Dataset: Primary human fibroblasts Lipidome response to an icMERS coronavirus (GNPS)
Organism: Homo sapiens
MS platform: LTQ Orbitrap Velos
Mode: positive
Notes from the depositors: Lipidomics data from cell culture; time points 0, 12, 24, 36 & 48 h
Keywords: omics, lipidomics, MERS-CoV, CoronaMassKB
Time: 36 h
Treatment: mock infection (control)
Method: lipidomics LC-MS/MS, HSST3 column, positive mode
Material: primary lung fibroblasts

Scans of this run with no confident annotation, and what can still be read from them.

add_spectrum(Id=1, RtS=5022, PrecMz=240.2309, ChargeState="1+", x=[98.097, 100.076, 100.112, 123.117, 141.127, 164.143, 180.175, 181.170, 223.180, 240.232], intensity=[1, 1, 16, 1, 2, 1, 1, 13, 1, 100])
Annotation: Tentative composition C15H30NO+. Confidence 0.64.
Peak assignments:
m/z 100.076 C5H10NO+
m/z 100.112 C6H14N+
m/z 123.117 C9H15+
m/z 141.127 C9H17O+
m/z 240.232 C15H30NO+ precursor

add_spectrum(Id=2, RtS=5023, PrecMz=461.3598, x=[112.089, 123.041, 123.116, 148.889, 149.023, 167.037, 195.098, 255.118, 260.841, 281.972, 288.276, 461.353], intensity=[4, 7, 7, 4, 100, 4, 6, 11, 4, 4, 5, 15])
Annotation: Likely formula C29H48O4 ([M+H]+, ion C29H49O4+). A better scan would help confirm this. Confidence 0.74.
Peak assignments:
m/z 123.116 C9H15+
m/z 149.023 C8H5O3+
Ranked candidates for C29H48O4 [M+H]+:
0.09 1-O-decyl 2-O-undecyl benzene-1,2-dicarboxylate, CCCCCCCCCCCOC(=O)c1ccccc1C(=O)OCCCCCCCCCC
0.05 2-henicosoxycarbonylbenzoic acid, CCCCCCCCCCCCCCCCCCCCCOC(=O)c1ccccc1C(=O)O
0.86 other

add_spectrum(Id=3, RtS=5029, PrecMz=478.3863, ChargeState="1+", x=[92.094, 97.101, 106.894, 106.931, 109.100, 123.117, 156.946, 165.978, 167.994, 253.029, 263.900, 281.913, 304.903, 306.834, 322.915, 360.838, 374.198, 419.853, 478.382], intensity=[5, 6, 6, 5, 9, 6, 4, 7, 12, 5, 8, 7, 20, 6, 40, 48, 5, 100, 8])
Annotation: Tentative composition C29H52NO4+. A better scan would help confirm this. Some main peaks are unassigned, so the spectrum may be mixed.

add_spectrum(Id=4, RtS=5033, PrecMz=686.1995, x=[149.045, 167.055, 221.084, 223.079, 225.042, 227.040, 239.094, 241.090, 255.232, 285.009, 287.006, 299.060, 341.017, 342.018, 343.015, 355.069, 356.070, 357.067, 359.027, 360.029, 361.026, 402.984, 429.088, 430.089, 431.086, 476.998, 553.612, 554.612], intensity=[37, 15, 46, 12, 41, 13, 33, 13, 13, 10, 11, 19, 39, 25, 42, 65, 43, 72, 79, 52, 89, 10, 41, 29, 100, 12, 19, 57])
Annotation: Reads as siloxane background ion. Confidence 0.95.

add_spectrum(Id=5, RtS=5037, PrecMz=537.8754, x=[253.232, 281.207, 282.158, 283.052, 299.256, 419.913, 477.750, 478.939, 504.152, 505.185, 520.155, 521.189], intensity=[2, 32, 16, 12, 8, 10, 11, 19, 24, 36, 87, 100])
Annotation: Reads as inorganic or metal-containing ion. A better scan would help confirm this. Confidence 0.76.

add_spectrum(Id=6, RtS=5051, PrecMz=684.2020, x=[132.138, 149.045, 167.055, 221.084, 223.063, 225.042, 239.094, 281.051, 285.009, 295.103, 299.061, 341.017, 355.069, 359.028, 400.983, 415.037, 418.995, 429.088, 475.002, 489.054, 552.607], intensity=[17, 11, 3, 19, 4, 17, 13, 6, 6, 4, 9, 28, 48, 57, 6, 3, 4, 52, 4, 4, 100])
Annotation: Reads as siloxane background ion. Confidence 0.95.

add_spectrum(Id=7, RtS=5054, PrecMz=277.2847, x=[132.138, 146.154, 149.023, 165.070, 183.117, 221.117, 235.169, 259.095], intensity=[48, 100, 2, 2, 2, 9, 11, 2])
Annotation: By mass alone: 146.154 C8H20NO+, 132.138 C7H18NO+. No formula scored well. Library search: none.

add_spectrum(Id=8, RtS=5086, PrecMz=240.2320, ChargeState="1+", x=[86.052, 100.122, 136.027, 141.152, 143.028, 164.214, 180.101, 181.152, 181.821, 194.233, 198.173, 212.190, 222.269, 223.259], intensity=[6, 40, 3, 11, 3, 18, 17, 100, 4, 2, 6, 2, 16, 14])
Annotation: Tentative composition C15H30NO+. A better scan would help confirm this. Some main peaks are unassigned, so the spectrum may be mixed.

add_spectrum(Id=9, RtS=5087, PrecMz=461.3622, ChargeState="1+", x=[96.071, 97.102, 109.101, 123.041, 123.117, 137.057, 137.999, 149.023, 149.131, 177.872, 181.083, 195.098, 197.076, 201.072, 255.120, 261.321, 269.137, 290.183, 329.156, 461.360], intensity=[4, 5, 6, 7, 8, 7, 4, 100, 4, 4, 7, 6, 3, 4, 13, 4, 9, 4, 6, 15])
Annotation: Likely formula C29H48O4 ([M+H]+, ion C29H49O4+). A better scan would help confirm this. Confidence 0.89.
Peak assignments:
m/z 97.102 C7H13+
m/z 109.101 C8H13+
m/z 123.117 C9H15+
m/z 149.023 C8H5O3+
m/z 461.360 C29H49O4+ precursor
Ranked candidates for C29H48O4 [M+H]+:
0.19 1-O-decyl 2-O-undecyl benzene-1,2-dicarboxylate, CCCCCCCCCCCOC(=O)c1ccccc1C(=O)OCCCCCCCCCC
0.09 2-henicosoxycarbonylbenzoic acid, CCCCCCCCCCCCCCCCCCCCCOC(=O)c1ccccc1C(=O)O
0.72 other

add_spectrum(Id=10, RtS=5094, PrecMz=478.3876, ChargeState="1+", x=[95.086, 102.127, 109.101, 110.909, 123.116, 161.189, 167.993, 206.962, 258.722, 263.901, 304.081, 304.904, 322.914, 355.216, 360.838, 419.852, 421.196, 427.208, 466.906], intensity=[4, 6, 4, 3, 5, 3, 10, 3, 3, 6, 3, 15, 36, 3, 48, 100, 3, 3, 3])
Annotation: Tentative composition C29H52NO4+. A better scan would help confirm this. Some main peaks are unassigned, so the spectrum may be mixed.

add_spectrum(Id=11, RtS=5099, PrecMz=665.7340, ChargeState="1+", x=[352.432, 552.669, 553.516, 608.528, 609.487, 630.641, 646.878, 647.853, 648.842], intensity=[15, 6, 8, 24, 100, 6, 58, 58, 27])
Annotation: Reads as inorganic or metal-containing ion. A better scan would help confirm this. Confidence 0.67.

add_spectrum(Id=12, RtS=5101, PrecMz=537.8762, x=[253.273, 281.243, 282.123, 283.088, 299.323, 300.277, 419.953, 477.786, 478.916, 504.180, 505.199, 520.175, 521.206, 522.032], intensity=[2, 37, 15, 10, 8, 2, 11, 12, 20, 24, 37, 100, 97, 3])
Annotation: Reads as inorganic or metal-containing ion. A better scan would help confirm this. Confidence 0.76.

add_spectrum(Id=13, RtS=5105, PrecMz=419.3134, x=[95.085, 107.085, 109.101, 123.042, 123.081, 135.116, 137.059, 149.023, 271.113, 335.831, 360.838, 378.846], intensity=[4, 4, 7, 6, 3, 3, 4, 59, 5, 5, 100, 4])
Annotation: Tentative composition C26H43O4+. A better scan would help confirm this. Some main peaks are unassigned, so the spectrum may be mixed.

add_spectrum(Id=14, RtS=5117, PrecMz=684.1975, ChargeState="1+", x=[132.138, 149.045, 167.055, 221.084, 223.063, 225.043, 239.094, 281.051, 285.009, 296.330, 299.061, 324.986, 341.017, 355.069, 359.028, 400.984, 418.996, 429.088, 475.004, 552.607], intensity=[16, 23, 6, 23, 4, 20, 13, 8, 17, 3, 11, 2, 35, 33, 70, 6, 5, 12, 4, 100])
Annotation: Reads as siloxane background ion. Confidence 0.95.

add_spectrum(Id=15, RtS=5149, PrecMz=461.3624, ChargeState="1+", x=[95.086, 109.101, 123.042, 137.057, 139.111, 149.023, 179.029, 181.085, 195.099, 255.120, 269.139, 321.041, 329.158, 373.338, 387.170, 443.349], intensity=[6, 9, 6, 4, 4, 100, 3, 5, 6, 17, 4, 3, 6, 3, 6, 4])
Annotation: Likely formula C29H48O4 ([M+H]+, ion C29H49O4+). A better scan would help confirm this. Confidence 0.90.
Peak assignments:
m/z 95.086 C7H11+
m/z 109.101 C8H13+
m/z 149.023 C8H5O3+
m/z 181.085 C10H13O3+
Ranked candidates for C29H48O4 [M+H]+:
0.19 1-O-decyl 2-O-undecyl benzene-1,2-dicarboxylate, CCCCCCCCCCCOC(=O)c1ccccc1C(=O)OCCCCCCCCCC
0.09 2-henicosoxycarbonylbenzoic acid, CCCCCCCCCCCCCCCCCCCCCOC(=O)c1ccccc1C(=O)O
0.72 other

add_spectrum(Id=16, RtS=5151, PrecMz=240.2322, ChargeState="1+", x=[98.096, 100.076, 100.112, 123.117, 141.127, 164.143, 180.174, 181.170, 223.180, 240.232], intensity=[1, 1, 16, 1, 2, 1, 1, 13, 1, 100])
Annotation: Tentative composition C15H30NO+. Confidence 0.64.
Peak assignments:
m/z 98.096 C6H12N+
m/z 100.112 C6H14N+
m/z 123.117 C9H15+
m/z 141.127 C9H17O+
m/z 180.174 C12H22N+
m/z 240.232 C15H30NO+ precursor

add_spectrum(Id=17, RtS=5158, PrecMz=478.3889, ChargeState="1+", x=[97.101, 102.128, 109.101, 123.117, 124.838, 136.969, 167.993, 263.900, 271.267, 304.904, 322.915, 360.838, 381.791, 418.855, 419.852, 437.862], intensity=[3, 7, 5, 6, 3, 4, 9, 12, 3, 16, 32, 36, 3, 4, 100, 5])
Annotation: Tentative composition C29H52NO4+. Another ion of the same compound would help confirm this. Some main peaks are unassigned, so the spectrum may be mixed.

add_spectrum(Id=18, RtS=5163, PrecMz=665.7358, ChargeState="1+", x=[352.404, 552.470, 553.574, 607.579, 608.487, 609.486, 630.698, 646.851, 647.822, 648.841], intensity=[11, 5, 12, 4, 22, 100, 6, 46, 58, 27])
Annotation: Reads as inorganic or metal-containing ion. A better scan would help confirm this. Confidence 0.62.

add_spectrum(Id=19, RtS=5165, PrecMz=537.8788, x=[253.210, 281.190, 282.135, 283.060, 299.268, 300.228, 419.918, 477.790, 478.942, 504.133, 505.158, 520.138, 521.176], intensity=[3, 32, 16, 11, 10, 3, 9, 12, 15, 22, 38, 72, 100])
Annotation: Reads as inorganic or metal-containing ion. A better scan would help confirm this. Confidence 0.78.
